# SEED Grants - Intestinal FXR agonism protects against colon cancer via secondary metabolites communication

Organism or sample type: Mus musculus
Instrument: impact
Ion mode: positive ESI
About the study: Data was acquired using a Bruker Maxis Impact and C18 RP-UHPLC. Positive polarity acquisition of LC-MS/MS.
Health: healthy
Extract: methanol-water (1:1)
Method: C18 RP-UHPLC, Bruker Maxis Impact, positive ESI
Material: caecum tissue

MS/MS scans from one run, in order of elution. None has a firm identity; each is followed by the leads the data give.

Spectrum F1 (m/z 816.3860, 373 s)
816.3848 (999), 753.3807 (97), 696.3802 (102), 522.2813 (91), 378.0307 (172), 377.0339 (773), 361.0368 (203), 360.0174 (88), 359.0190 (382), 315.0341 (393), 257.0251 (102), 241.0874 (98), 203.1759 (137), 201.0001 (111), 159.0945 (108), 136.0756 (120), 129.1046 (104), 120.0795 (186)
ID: Fragments with one fitting formula: 136.0756 C8H10NO+. Often a marker: 136.0756 (tyrosine immonium); isomers are possible.

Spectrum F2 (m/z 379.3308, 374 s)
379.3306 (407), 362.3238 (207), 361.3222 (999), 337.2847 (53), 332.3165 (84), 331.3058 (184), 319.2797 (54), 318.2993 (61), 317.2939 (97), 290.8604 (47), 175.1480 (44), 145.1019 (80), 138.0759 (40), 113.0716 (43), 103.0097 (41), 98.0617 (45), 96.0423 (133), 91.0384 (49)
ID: Ion formula probably C23H43N2O2+.

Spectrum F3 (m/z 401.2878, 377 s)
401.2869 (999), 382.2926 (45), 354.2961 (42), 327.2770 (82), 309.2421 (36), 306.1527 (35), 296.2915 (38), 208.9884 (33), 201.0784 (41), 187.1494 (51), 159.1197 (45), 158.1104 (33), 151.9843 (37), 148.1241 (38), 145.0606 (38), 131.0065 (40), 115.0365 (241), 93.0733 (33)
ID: Fragments with one fitting formula: 145.0606 C5H9N2O3+.

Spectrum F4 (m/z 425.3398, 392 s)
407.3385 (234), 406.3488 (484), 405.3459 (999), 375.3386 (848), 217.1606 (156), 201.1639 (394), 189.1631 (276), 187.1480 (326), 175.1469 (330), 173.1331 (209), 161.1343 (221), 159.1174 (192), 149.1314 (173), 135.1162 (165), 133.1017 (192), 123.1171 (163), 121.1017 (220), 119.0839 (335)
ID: Ion formula probably C29H45O2+. Another ion of the same compound would help confirm this. Much of the strong signal is not assigned to this ion.

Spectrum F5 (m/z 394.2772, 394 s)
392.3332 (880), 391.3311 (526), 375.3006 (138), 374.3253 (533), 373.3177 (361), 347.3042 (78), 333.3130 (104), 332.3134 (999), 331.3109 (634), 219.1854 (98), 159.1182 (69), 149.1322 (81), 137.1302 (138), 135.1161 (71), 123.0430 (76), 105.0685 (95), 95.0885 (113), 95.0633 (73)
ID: Fragments with one fitting formula: 149.1322 C11H17+, 135.1161 C10H15+.

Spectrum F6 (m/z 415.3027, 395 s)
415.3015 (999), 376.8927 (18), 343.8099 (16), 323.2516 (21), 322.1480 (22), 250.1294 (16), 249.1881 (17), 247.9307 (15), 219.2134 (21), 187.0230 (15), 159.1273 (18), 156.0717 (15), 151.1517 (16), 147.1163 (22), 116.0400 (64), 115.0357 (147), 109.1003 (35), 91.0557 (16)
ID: Composition C21H44NaO6+; not identified further. A better scan would help confirm this.

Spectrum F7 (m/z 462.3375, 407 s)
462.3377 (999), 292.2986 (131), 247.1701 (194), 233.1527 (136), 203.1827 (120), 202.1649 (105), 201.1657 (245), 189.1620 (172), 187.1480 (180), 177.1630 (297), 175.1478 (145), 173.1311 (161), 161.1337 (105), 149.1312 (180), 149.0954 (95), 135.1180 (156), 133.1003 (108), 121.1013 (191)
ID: Fragments with one fitting formula: 133.1003 C10H13+, 121.1013 C9H13+.

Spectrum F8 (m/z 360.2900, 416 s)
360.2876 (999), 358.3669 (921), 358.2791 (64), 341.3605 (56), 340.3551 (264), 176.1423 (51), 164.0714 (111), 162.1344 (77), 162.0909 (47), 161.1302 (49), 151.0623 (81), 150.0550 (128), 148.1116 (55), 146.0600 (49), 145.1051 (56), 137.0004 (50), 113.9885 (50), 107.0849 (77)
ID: Ion formula probably C23H38NO2+. A better scan would help confirm this.
